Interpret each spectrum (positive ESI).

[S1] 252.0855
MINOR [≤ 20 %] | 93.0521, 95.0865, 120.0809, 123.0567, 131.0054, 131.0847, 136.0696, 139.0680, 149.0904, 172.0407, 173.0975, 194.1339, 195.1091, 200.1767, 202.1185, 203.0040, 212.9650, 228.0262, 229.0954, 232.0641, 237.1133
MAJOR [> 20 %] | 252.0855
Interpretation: The ion is C10H15NNaO5+. This ion alone may not settle the call. Retention 1.9 min.

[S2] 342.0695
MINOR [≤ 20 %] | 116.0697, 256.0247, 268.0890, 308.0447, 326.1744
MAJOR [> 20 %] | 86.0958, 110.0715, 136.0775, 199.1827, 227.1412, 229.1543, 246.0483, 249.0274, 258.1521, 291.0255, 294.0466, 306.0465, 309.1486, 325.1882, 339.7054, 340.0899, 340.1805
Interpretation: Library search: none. Formula: undetermined. Losses from the precursor: 2 H2O to 306.0465. Small ions: 116.0697 C5H10NO2+, 86.0958 C5H12N+. Often a marker: 86.0958 (leucine or isoleucine immonium); isomers are possible. Retention 2.3 min.

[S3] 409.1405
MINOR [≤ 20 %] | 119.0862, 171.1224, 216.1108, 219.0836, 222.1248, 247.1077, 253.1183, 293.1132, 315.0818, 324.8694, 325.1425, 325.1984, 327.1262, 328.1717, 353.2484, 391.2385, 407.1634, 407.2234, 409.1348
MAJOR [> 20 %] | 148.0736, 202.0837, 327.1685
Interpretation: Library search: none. Formula: undetermined. Small ions: 119.0862 C9H11+. Retention 3.3 min.

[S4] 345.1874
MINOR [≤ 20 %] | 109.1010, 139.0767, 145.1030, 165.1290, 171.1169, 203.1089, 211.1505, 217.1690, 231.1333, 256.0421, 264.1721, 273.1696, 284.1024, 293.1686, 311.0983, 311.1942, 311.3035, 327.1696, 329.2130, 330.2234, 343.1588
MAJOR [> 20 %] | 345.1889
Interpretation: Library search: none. Formula: undetermined. Small ions: 171.1169 C13H15+. Retention 3.5 min.

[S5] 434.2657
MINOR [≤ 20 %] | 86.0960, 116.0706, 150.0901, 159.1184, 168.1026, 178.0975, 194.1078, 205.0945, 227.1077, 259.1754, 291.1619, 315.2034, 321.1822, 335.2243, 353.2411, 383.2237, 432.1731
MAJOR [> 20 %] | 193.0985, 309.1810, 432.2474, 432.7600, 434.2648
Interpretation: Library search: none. Candidate ion formulas, none certain: C21H41NO6P+ (score 0.21, explains 85%). Small ions: 116.0706 C5H10NO2+, 86.0960 C5H12N+. Often a marker: 86.0960 (leucine or isoleucine immonium); isomers are possible. Retention 3.8 min.

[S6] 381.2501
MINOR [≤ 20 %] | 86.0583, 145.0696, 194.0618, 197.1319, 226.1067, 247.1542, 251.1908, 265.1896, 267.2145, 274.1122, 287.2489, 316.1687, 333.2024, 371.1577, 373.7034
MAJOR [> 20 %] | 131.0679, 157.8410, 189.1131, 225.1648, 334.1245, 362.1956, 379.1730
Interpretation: Ion formula probably C18H37O8+. This ion alone may not settle the call. Much of the strong signal is not assigned to this ion. Retention 4.2 min.

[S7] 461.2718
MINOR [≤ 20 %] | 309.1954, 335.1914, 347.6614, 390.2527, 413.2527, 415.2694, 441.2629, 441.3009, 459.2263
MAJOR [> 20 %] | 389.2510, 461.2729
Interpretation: Likely formula C21H42O9 ([M+Na]+, ion C21H42NaO9+). This ion alone may not settle the call. Retention 4.7 min.

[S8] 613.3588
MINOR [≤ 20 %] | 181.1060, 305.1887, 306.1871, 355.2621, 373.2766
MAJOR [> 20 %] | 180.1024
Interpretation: Ion formula probably C33H49N4O7+. Retention 4.9 min.

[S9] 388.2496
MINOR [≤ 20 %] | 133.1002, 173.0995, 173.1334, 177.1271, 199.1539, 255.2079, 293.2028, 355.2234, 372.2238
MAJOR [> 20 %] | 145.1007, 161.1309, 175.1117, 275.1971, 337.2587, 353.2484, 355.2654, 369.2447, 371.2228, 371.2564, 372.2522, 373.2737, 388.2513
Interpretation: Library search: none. Formula: undetermined. Losses from the precursor: NH3 to 371.2228. Retention 5.4 min.

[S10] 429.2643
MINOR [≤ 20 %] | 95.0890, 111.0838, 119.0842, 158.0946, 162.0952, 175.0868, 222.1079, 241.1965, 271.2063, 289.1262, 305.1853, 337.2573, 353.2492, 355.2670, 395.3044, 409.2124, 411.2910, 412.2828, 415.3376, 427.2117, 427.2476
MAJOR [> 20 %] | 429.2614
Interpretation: Ion formula probably C24H38NaO5+. A better scan would help confirm this. Retention 5.4 min.

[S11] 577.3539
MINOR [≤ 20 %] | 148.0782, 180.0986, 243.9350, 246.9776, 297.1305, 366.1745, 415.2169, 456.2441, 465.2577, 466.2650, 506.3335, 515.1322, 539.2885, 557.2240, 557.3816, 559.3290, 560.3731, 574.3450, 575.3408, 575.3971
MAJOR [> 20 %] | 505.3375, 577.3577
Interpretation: Likely formula C27H54O11 ([M+Na]+, ion C27H54NaO11+). This ion alone may not settle the call. Retention 5.7 min.

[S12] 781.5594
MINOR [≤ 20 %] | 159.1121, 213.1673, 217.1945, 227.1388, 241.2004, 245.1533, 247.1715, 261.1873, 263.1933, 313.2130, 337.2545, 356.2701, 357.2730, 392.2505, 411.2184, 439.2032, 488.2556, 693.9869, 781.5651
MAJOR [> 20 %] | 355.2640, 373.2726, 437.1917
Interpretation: Ion formula probably C48H77O8+. Retention 6.5 min.

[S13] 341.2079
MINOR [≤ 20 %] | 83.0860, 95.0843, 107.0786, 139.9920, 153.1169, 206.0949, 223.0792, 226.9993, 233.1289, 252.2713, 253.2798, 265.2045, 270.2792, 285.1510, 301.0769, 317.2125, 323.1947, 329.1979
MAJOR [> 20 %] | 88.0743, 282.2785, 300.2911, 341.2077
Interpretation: Ion formula probably C20H30NaO3+. The call may need more than this one scan. Much of the strong signal is not assigned to this ion. Retention 7.4 min.

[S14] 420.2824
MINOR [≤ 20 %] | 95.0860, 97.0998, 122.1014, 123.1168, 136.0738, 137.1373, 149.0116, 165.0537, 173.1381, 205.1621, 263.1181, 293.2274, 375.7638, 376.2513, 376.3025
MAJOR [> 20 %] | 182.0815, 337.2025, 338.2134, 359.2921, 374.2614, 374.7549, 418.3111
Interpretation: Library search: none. Formula: undetermined. Small ions: 123.1168 C9H15+, 97.0998 C7H13+, 95.0860 C7H11+. Retention 9.1 min.

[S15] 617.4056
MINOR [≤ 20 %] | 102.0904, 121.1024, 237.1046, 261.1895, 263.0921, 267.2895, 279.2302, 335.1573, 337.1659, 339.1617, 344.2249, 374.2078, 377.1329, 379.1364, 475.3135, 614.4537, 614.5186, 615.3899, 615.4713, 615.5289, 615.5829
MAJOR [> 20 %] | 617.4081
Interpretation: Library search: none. Formula: undetermined. Small ions: 121.1024 C9H13+. Retention 12.4 min.

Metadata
Source: Mus musculus
Acquired on: maXis
Study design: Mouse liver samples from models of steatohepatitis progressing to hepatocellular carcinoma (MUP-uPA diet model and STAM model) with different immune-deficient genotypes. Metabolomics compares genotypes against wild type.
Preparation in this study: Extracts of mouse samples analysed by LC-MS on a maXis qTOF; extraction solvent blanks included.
Model: MUP-uPA
Genotype: Cd8a knockout
Study: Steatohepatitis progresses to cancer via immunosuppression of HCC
